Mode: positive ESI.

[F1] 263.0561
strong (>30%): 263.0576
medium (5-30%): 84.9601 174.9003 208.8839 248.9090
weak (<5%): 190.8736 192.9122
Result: Likely inorganic or metal-containing ion. The spectrum may be mixed. Retention time: 748 s. CE 32.

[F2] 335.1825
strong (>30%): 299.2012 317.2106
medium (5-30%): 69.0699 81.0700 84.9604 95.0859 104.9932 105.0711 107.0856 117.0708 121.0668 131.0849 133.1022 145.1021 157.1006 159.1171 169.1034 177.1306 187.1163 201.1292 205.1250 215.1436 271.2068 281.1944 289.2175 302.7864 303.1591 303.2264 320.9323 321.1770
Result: Fragments with one fitting formula: 159.1171 C12H15+, 107.0856 C8H11+, 95.0859 C7H11+, 81.0700 C6H9+, 69.0699 C5H9+. Formula: undetermined. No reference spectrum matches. The spectrum may be mixed. Retention time: 745 s. CE 32.

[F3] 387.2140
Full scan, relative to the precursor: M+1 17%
strong (>30%): 355.1884 [C20H28NaO4+ (CH4O lost)] 387.2154 [precursor]
medium (5-30%): 285.1460 [C16H22NaO3+]
weak (<5%): 60.0814 96.9280 279.0712 302.8164 313.1401
Result: Likely formula C21H32O5 ([M+Na]+, ion C21H32NaO5+). Retention time: 745 s. CE 32.

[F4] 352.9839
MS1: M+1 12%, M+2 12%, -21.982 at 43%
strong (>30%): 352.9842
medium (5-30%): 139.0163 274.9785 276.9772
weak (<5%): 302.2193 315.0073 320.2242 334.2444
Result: Likely inorganic or metal-containing ion. Retention time: 746 s. CE 32.

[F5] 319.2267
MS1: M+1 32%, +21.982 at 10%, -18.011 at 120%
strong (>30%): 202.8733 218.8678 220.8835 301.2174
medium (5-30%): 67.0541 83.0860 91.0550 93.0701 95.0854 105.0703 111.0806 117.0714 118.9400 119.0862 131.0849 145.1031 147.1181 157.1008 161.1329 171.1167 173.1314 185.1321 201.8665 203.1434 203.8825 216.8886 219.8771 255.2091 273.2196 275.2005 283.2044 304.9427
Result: Mass differences fit H2O to 301.2174. Fragments with one fitting formula: 171.1167 C13H15+, 161.1329 C12H17+, 157.1008 C12H13+, 119.0862 C9H11+, 111.0806 C7H11O+, 105.0703 C8H9+, 95.0854 C7H11+, 93.0701 C7H9+, 83.0860 C6H11+, 67.0541 C5H7+. Formula: undetermined. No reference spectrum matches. Retention time: 748 s. CE 32.

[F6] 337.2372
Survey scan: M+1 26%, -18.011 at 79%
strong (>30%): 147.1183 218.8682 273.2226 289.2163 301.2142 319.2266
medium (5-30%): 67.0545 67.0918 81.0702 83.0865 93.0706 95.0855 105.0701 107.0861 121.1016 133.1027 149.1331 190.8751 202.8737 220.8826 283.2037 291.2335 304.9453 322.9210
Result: Tentative composition C20H33O4+. A better scan would help confirm this. Retention time: 747 s. CE 32.

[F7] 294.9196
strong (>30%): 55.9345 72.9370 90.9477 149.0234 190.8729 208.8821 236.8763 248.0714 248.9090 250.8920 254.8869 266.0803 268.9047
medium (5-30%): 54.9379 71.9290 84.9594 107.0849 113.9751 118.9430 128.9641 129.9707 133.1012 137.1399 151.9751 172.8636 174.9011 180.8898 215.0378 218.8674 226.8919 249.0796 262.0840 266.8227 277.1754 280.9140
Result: Likely inorganic or metal-containing ion. The spectrum may be mixed. Retention time: 742 s. CE 32.

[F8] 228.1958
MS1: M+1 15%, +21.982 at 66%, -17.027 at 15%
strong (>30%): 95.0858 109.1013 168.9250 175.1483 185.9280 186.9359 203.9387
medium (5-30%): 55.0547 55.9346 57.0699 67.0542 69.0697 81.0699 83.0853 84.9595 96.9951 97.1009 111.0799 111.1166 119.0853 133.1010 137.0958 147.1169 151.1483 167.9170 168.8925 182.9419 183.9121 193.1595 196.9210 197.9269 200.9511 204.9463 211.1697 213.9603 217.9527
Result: Ion formula C13H26NO2+; adduct and structure open. Much of the strong signal is not assigned to this ion. Retention time: 745 s. CE 32.

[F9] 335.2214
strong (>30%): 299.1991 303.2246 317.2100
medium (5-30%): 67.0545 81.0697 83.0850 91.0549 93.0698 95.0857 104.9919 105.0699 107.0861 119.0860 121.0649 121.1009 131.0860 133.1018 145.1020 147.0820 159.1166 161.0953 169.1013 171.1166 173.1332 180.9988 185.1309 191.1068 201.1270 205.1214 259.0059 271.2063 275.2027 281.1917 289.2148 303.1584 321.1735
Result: Ion formula C20H31O4+; adduct and structure open. The spectrum may be mixed. Retention time: 744 s. CE 32.

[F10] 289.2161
strong (>30%): 289.2161 [precursor]
medium (5-30%): 57.0702 [C4H9+] 71.0853 [C5H11+] 81.0697 [C6H9+] 88.0757 93.0696 [C7H9+] 95.0857 [C7H11+] 105.0702 [C8H9+] 106.0863 107.0885 119.0859 [C9H11+] 131.0856 [C10H11+] 133.1012 [C10H13+] 145.1017 [C11H13+] 147.1168 [C11H15+] 159.1162 [C12H15+] 161.1321 [C12H17+] 173.1317 [C13H17+] 187.1490 [C14H19+] 191.1431 [C13H19O+ (C6H10O lost)] 243.2114 [C18H27+ (CH2O2 lost)] 261.2219 [C18H29O+ (CO lost)] 271.2086
weak (<5%): 55.0545 [C4H7+] 58.0736 69.0698 [C5H9+] 72.0890 85.1012 [C6H13+] 89.0786 91.0546 [C7H7+] 109.1008 [C8H13+] 121.0649 [C8H9O+] 121.1014 [C9H13+] 135.1165 [C10H15+] 175.1496 253.1946 [C19H25+ (2 H2O lost)]
Result: Tentative composition C19H29O2+. The spectrum may be mixed. Retention time: 742 s. CE 32.

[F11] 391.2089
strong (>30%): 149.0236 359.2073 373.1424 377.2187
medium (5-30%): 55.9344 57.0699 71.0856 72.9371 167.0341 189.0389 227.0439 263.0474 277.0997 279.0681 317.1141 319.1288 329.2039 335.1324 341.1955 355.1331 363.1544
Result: Tentative composition C20H32NaO6+. A better scan would help confirm this. The spectrum may be mixed. Retention time: 743 s. CE 32.

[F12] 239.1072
strong (>30%): 221.0960 [C16H13O+ (H2O lost)] 225.0419
medium (5-30%): 84.9594 209.0659 221.1459 224.9685 227.0220
weak (<5%): 57.0703 73.0462 89.0587 91.9348 99.0799 131.1182 179.1050 180.9621 207.0994 211.0258
Result: Likely formula C16H14O2 ([M+H]+, ion C16H15O2+). The spectrum may be mixed. Retention time: 747 s. CE 32.

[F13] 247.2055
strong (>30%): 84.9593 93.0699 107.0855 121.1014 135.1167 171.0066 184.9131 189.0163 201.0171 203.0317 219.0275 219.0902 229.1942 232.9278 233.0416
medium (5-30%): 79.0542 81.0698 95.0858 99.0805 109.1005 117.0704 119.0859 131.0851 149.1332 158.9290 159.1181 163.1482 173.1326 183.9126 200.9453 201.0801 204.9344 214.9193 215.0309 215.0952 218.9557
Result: Mass differences fit H2O to 229.1942. Fragments with one fitting formula: 173.1326 C13H17+, 163.1482 C12H19+, 149.1332 C11H17+, 135.1167 C10H15+, 131.0851 C10H11+, 121.1014 C9H13+, 119.0859 C9H11+, 117.0704 C9H9+, 107.0855 C8H11+, 99.0805 C6H11O+, 95.0858 C7H11+, 93.0699 C7H9+, 81.0698 C6H9+, 79.0542 C6H7+. Formula: undetermined. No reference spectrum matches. The spectrum may be mixed. Retention time: 746 s. CE 32.

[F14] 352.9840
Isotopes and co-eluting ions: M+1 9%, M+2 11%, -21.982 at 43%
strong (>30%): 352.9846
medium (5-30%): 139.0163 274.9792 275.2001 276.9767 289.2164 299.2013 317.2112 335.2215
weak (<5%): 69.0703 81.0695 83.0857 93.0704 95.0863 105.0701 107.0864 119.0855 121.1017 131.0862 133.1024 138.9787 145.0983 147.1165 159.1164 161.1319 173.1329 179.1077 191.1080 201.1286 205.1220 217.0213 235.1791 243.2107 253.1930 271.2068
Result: Likely inorganic or metal-containing ion. A better scan would help confirm this. Retention time: 742 s. CE 32.

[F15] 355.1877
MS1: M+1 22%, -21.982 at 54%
strong (>30%): 355.1880 [precursor]
medium (5-30%): 286.1179 [C15H19NaO4+•]
weak (<5%): 80.9475 159.0416 [C8H8NaO2+] 275.2360 276.9751 337.1763
Result: Likely formula C20H28O4 ([M+Na]+, ion C20H28NaO4+). Retention time: 746 s. CE 32.
Candidates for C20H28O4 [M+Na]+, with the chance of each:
PGB3 (LMFA03010141), CCC=CCC(O)C=CC1=C(CC=CCCCC(=O)O)C(=O)CC1: 0.21
CCC=CCC(O)C=CC1=C(C=CCCCCC(=O)O)CCC1=O (in silico): 0.03
not listed: 0.76

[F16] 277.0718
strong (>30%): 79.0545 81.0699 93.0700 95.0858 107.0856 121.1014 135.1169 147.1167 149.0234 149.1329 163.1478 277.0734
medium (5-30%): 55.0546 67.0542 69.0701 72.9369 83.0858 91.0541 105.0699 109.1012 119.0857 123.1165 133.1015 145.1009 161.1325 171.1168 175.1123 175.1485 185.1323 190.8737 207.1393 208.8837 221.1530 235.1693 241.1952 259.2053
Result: Likely inorganic or metal-containing ion. A better scan would help confirm this. The spectrum may be mixed. Retention time: 743 s. CE 32.

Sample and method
Organism: Homo sapiens
MS platform: Thermo Q Exactive HF-X Orbitrap
Study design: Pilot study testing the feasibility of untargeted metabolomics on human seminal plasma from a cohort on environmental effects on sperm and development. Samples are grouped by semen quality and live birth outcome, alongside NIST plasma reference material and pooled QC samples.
Sample metadata: birth outcome: Not-live birth; material: seminal plasma; clinical group: normal semen quality; seminal quality: NSQ; chromatography: Reversed phase; Acquity UPLC HSS T3 C18 (100 x 2.1mm, 1.8um)
Project: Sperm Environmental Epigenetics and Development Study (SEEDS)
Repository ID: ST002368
